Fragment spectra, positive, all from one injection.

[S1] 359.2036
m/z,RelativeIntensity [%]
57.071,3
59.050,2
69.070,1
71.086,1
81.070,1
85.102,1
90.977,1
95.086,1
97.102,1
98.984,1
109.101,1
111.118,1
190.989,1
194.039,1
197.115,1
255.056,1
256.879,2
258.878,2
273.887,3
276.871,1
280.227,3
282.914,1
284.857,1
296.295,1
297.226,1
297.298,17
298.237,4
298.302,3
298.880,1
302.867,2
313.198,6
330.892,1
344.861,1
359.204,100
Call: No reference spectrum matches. No confident formula. Fragments with one fitting formula: 95.086 C7H11+, 69.070 C5H9+, 59.050 C3H7O+, 57.071 C4H9+. Retention time: 60.5 min.

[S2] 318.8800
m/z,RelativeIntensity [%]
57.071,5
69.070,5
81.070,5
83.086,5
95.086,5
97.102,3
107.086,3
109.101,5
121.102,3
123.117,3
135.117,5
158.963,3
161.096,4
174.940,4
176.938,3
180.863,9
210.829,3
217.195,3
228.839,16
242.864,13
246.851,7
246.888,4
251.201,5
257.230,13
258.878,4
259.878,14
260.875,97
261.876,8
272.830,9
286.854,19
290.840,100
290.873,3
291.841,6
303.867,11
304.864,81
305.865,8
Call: Reads as inorganic or metal-containing ion. Estimated probability 0.80. Retention time: 60.1 min.

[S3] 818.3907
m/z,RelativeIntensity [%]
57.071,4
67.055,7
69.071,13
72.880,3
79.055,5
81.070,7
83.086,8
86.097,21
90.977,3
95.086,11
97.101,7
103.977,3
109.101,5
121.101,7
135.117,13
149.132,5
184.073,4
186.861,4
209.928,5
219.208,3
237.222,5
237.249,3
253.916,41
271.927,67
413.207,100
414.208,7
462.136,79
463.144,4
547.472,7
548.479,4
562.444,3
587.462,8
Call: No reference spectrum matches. No confident formula. Fragments with one fitting formula: 135.117 C10H15+, 121.101 C9H13+, 97.101 C7H13+, 95.086 C7H11+, 86.097 C5H12N+, 83.086 C6H11+, 81.070 C6H9+, 79.055 C6H7+, 69.071 C5H9+, 67.055 C5H7+. Retention time: 60.1 min.

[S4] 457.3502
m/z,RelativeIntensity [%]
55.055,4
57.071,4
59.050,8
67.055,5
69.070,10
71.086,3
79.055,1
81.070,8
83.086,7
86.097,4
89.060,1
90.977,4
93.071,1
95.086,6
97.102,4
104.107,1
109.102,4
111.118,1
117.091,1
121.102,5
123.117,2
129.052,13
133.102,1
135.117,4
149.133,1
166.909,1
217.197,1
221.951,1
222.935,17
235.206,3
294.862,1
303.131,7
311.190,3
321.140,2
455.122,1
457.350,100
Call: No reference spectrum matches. No confident formula. Fragments with one fitting formula: 149.133 C11H17+, 135.117 C10H15+, 133.102 C10H13+, 123.117 C9H15+, 121.102 C9H13+, 117.091 C6H13O2+, 111.118 C8H15+, 109.102 C8H13+, 104.107 C5H14NO+, 97.102 C7H13+, 95.086 C7H11+, 89.060 C4H9O2+, 86.097 C5H12N+, 83.086 C6H11+, 81.070 C6H9+, 79.055 C6H7+, 71.086 C5H11+, 69.070 C5H9+, 67.055 C5H7+. Retention time: 62.5 min.

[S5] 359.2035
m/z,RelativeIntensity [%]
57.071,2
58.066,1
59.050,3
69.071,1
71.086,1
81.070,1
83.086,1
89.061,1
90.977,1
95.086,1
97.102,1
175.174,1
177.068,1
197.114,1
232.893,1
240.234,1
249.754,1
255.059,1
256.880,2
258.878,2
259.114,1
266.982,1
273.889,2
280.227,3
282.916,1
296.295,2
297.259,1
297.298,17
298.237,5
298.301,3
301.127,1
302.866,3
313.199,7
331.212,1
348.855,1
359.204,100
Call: Best ion formula, uncertain: C16H32NaO7+. This spectrum alone may not be enough to confirm it. Retention time: 61.6 min.

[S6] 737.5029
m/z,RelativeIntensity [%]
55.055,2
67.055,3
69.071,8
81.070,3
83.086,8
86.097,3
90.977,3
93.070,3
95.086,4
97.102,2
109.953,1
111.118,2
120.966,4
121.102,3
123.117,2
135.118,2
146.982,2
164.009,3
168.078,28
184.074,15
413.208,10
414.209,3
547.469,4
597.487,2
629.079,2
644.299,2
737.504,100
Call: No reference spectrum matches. No confident formula. Fragments with one fitting formula: 135.118 C10H15+, 123.117 C9H15+, 121.102 C9H13+, 111.118 C8H15+, 95.086 C7H11+, 93.070 C7H9+, 86.097 C5H12N+, 83.086 C6H11+, 81.070 C6H9+, 69.071 C5H9+. Retention time: 62.1 min.

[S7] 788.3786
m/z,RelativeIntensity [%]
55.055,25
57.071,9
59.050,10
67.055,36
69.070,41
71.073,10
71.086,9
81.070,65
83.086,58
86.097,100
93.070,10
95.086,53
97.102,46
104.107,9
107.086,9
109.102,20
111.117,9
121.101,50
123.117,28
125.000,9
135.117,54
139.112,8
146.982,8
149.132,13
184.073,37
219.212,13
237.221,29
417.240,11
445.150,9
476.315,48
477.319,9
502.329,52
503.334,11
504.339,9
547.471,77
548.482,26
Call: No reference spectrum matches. No confident formula. Fragments with one fitting formula: 149.132 C11H17+, 135.117 C10H15+, 123.117 C9H15+, 121.101 C9H13+, 111.117 C8H15+, 109.102 C8H13+, 107.086 C8H11+, 104.107 C5H14NO+, 97.102 C7H13+, 95.086 C7H11+, 93.070 C7H9+, 86.097 C5H12N+, 83.086 C6H11+, 81.070 C6H9+, 71.086 C5H11+, 69.070 C5H9+, 67.055 C5H7+, 59.050 C3H7O+, 57.071 C4H9+, 55.055 C4H7+. Retention time: 60.6 min.

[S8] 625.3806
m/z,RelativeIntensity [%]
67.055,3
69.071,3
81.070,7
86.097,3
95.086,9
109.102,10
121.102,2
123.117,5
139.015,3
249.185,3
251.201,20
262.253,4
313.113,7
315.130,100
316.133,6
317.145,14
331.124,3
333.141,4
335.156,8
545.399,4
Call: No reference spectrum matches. Formula candidates: C31H53N4O9+ (93% of fragment height). Fragments with one fitting formula: 109.102 C8H13+, 95.086 C7H11+, 81.070 C6H9+. Retention time: 63.3 min.

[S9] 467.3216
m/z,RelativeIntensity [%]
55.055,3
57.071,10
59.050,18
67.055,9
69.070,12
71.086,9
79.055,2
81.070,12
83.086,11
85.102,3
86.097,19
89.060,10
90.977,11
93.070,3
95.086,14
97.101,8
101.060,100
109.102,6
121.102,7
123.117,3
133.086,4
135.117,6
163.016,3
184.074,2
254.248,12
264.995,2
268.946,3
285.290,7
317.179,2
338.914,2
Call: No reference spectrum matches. No confident formula. Fragments with one fitting formula: 135.117 C10H15+, 121.102 C9H13+, 109.102 C8H13+, 101.060 C5H9O2+, 97.101 C7H13+, 95.086 C7H11+, 89.060 C4H9O2+, 86.097 C5H12N+, 83.086 C6H11+, 81.070 C6H9+, 71.086 C5H11+, 69.070 C5H9+, 67.055 C5H7+. Retention time: 60.2 min.

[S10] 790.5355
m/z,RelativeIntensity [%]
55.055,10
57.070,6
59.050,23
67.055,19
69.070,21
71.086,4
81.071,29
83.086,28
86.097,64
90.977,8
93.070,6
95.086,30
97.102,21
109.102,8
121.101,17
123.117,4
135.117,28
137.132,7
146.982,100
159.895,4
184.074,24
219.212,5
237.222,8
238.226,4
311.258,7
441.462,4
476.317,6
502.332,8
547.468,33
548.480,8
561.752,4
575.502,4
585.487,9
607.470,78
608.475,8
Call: Ion C43H78NNaO8P+, likely [M+Na]+ of C43H78NO8P; structure open. Class: Glycerophospholipids. Estimated probability 0.90. Retention time: 61.4 min.
Peaks:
- 55.055 C4H7+
- 57.070 C4H9+
- 59.050 C3H7O+
- 67.055 C5H7+
- 69.070 C5H9+
- 71.086 C5H11+
- 81.071 C6H9+
- 83.086 C6H11+
- 86.097 C5H12N+
- 93.070 C7H9+
- 95.086 C7H11+
- 97.102 C7H13+
- 109.102 C8H13+
- 121.101 C9H13+
- 123.117 C9H15+
- 135.117 C10H15+
- 137.132 C10H17+
- 146.982 C2H5NaO4P+
- 219.212 C16H27+
- 237.222 C16H29O+
- 311.258 C19H35O3+
- 502.332 C26H49NO6P+
- 575.502 C35H68NaO4+

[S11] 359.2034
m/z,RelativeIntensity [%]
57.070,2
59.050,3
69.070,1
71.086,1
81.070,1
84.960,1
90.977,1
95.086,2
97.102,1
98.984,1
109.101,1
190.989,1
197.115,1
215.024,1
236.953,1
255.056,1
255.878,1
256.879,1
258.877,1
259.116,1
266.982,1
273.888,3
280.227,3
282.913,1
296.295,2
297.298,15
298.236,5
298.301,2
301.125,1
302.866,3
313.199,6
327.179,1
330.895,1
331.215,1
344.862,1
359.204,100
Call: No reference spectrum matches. No confident formula. Precursor loses CH2O2 to 313.199. Fragments with one fitting formula: 97.102 C7H13+, 95.086 C7H11+, 81.070 C6H9+, 71.086 C5H11+, 69.070 C5H9+, 59.050 C3H7O+, 57.070 C4H9+. Retention time: 60.1 min.

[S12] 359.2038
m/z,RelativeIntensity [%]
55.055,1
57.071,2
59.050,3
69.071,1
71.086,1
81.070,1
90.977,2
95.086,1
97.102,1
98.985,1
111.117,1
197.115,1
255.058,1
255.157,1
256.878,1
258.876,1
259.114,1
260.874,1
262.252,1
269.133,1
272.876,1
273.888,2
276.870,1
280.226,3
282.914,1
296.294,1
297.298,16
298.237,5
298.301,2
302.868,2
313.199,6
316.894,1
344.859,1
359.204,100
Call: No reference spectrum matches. No confident formula. Precursor loses CH2O2 to 313.199. Fragments with one fitting formula: 59.050 C3H7O+, 57.071 C4H9+. Retention time: 62.3 min.

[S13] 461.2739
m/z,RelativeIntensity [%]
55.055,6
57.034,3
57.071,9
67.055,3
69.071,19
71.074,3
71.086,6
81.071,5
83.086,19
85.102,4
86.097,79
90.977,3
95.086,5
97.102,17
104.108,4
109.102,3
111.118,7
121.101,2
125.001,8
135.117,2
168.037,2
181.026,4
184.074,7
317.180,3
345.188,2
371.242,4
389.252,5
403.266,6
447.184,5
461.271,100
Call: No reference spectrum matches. No confident formula. Fragments with one fitting formula: 111.118 C8H15+, 97.102 C7H13+, 81.071 C6H9+. Retention time: 63.2 min.

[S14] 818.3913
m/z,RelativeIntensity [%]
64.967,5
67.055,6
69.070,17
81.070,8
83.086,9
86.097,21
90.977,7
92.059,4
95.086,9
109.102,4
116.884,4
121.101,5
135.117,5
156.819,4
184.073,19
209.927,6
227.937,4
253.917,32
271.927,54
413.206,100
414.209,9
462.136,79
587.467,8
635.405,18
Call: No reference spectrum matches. No confident formula. Fragments with one fitting formula: 135.117 C10H15+, 95.086 C7H11+, 86.097 C5H12N+, 83.086 C6H11+, 81.070 C6H9+, 69.070 C5H9+, 67.055 C5H7+. Retention time: 61.7 min.

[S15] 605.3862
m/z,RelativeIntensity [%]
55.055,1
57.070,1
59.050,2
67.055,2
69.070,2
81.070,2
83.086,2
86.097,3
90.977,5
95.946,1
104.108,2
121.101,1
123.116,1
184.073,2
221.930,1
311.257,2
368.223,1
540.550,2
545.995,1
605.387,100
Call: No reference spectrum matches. No confident formula. Fragments with one fitting formula: 104.108 C5H14NO+, 86.097 C5H12N+, 83.086 C6H11+, 81.070 C6H9+, 69.070 C5H9+, 67.055 C5H7+, 59.050 C3H7O+, 57.070 C4H9+, 55.055 C4H7+. Often a marker: 104.108 (choline); isomers are possible. Retention time: 62.7 min.

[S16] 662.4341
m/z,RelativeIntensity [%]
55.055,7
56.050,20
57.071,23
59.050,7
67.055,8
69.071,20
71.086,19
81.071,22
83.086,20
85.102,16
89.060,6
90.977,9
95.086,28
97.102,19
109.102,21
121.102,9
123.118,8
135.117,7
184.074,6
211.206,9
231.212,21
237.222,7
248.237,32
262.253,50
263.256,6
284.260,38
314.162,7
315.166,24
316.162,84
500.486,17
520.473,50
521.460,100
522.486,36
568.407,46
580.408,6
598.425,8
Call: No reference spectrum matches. No confident formula. Fragments with one fitting formula: 135.117 C10H15+, 123.118 C9H15+, 121.102 C9H13+, 109.102 C8H13+, 97.102 C7H13+, 95.086 C7H11+, 89.060 C4H9O2+, 85.102 C6H13+, 83.086 C6H11+, 81.071 C6H9+, 71.086 C5H11+, 69.071 C5H9+, 67.055 C5H7+, 59.050 C3H7O+. Retention time: 62.7 min.

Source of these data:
Source: Bathymodiolus brooksi
MS platform: Q Exactive
Preparation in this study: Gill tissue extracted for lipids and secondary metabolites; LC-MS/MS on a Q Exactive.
Run details: material: gill tissue
Data set: Bathymodiolus comp
